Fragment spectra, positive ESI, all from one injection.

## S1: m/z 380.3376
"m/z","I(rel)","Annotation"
"85.1013","0.202","C6H13+"
"89.0598","1.000",""
"107.0704","0.053","C4H11O3+"
"133.0860","0.408",""
"151.0965","0.052","C6H15O4+"
"177.1123","0.099",""
"195.1227","0.297","C8H19O5+"
"363.3107","0.413","C20H43O5+ loss of NH3"
What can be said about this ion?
Likely 3,6,9,12-Tetraoxatetracosan-1-ol, CCCCCCCCCCCCOCCOCCOCCOCCO or a close isomer (C20H42O5, [M+NH4]+). Class: Organooxygen compounds. It comes off at 398 s.
Candidates for C20H42O5 [M+NH4]+, with the chance of each: 3,6,9,12-Tetraoxatetracosan-1-ol, CCCCCCCCCCCCOCCOCCOCCOCCO: 0.83; 2-[2-[2-[2-(3-methylundecoxy)ethoxy]ethoxy]ethoxy]ethanol, CCCCCCCCC(C)CCOCCOCCOCCOCCO: 0.06; none of these: 0.11

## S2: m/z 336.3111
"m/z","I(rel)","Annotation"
"85.1013","0.137","C6H13+"
"89.0598","1.000",""
"107.0704","0.046","C4H11O3+"
"133.0859","0.162",""
"151.0967","0.333","C6H15O4+"
"319.2859","0.112","C18H39O4+ loss of NH3"
Identity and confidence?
Likely Triethylene Glycol Monododecyl Ether, CCCCCCCCCCCCOCCOCCOCCO or a close isomer (C18H38O4, [M+NH4]+). Class: Organooxygen compounds. It comes off at 398 s.
Candidates for C18H38O4 [M+NH4]+, with the chance of each: Triethylene Glycol Monododecyl Ether, CCCCCCCCCCCCOCCOCCOCCO: 0.72; 2-[2-[2-(10-methylundecoxy)ethoxy]ethoxy]ethanol, CC(C)CCCCCCCCCOCCOCCOCCO: 0.06; 2-[2-[2-(3-methylundecoxy)ethoxy]ethoxy]ethanol, CCCCCCCCC(C)CCOCCOCCOCCO: 0.05; 2-[2-[2-(9-methylundecoxy)ethoxy]ethoxy]ethanol, CCC(C)CCCCCCCCOCCOCCOCCO: 0.04; 2-[2-[2-(5-methylundecoxy)ethoxy]ethoxy]ethanol, CCCCCCC(C)CCCCOCCOCCOCCO: 0.03; none of these: 0.10

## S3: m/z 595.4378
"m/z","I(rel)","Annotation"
"81.0700","0.090","C6H9+"
"95.0859","0.133","C7H11+"
"105.0701","0.102","C8H9+"
"107.0859","0.128","C8H11+"
"109.1017","0.094","C8H13+"
"121.1016","0.098","C9H13+"
"229.1597","0.082","C16H21O+"
"435.3243","0.178","C30H43O2+"
"577.4254","0.229","C38H57O4+ loss of H2O"
"595.4394","1.000","C38H59O5+ (precursor)"
What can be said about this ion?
Ion formula probably C38H59O5+. A better scan would help confirm this. It comes off at 400 s.

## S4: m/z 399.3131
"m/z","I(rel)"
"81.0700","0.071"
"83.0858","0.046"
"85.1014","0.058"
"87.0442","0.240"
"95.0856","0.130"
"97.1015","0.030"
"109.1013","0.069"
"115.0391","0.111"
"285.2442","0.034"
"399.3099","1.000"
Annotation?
Small ions: 115.0391 C5H7O3+, 109.1013 C8H13+, 97.1015 C7H13+, 95.0856 C7H11+, 87.0442 C4H7O2+, 85.1014 C6H13+, 83.0858 C6H11+, 81.0700 C6H9+. Formula: undetermined. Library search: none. It comes off at 402 s.

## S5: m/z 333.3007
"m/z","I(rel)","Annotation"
"81.0699","0.058","C6H9+"
"85.1013","0.447","C6H13+"
"89.0598","1.000",""
"91.0543","0.065","C7H7+"
"93.0696","0.076","C7H9+"
"95.0855","0.063","C7H11+"
"133.0854","0.115",""
"133.1013","0.063","C10H13+"
"135.0804","0.102",""
"151.0969","0.354","C6H15O4+"
Best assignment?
Tentatively 2-[2-(2-tridecoxyethoxy)ethoxy]ethanol, CCCCCCCCCCCCCOCCOCCOCCO or a related isomer (C19H40O4, [M+H]+). Class: Organooxygen compounds. It comes off at 402 s.
Candidates for C19H40O4 [M+H]+, with the chance of each: 2-[2-(2-tridecoxyethoxy)ethoxy]ethanol, CCCCCCCCCCCCCOCCOCCOCCO: 0.59; 2-[2-[2-(11-methyldodecoxy)ethoxy]ethoxy]ethanol, CC(C)CCCCCCCCCCOCCOCCOCCO: 0.04; none of these: 0.37

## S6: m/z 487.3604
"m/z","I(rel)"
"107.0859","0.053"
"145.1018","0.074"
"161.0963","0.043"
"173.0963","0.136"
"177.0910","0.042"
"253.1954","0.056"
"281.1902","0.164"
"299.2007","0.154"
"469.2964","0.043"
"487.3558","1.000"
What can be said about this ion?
Small ions: 145.1018 C11H13+, 107.0859 C8H11+. Formula candidates: C31H51O2S+ 0.21. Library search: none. It comes off at 404 s.

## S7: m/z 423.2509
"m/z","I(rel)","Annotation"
"152.9947","0.300","C3H6O5P+"
"162.9791","0.271","C4H4O5P+"
"180.9896","1.000","C4H6O6P+"
"199.0002","0.057","C4H8O7P+"
"237.0523","0.104","C8H14O6P+"
What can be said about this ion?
Tentatively dibutyl 2-dibutoxyphosphorylbutanedioate, CCCCOC(=O)CC(C(=O)OCCCC)P(=O)(OCCCC)OCCCC (C20H39O7P, [M+H]+). Class: Organic phosphonic acids and derivatives. It comes off at 405 s.
Candidates for C20H39O7P [M+H]+, with the chance of each: dibutyl 2-dibutoxyphosphorylbutanedioate, CCCCOC(=O)CC(C(=O)OCCCC)P(=O)(OCCCC)OCCCC: 0.63; none of these: 0.37

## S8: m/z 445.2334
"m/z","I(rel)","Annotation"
"177.0282","0.028","C4H11NaO4P+"
"179.0679","0.137","C8H12NaO3+"
"259.0344","0.195","C8H13NaO6P+"
"287.1021","0.052","C11H21NaO5P+"
"315.0973","0.205","C12H21NaO6P+"
"333.1083","0.085","C12H23NaO7P+"
"343.1639","0.094","C15H29NaO5P+"
"371.1601","0.059","C16H29NaO6P+ loss of C4H10O"
"389.1698","0.189","C16H31NaO7P+ loss of C4H8"
"445.2326","1.000","C20H39NaO7P+ (precursor)"
Which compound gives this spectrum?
Tentatively dibutyl 2-dibutoxyphosphorylbutanedioate, CCCCOC(=O)CC(C(=O)OCCCC)P(=O)(OCCCC)OCCCC (C20H39O7P, [M+Na]+). Class: Organic phosphonic acids and derivatives. It comes off at 405 s.
Candidates for C20H39O7P [M+Na]+, with the chance of each: dibutyl 2-dibutoxyphosphorylbutanedioate, CCCCOC(=O)CC(C(=O)OCCCC)P(=O)(OCCCC)OCCCC: 0.53; CC(C)COC(=O)CC(C(=O)OCC(C)C)P(=O)(OCC(C)C)OCC(C)C (in silico): 0.06; none of these: 0.41

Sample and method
Species named by the depositors: Homo sapiens
Acquired on: Q Exactive
This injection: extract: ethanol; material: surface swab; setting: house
Data set: Homechem LCMS data
Tags: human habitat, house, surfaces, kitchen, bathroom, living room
